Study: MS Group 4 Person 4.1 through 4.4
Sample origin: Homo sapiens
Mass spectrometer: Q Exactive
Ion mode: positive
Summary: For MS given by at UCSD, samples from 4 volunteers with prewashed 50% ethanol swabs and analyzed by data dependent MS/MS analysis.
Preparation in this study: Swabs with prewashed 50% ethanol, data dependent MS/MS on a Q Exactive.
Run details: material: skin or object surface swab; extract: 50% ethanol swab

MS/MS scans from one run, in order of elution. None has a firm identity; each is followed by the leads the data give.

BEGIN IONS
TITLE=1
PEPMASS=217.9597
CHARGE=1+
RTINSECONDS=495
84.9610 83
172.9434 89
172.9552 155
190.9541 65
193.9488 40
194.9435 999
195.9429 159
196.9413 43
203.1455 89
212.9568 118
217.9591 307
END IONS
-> Reads as inorganic or metal-containing ion.

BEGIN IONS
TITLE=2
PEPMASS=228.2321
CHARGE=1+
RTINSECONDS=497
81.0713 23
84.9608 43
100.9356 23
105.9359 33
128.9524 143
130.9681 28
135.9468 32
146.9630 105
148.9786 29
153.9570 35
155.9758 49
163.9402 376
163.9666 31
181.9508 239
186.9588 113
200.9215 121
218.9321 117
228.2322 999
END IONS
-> Reads as inorganic or metal-containing ion.

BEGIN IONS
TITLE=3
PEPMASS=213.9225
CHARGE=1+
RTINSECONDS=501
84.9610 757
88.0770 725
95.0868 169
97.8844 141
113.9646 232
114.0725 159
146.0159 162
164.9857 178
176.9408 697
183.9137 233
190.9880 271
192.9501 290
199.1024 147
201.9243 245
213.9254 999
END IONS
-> Reads as inorganic or metal-containing ion.
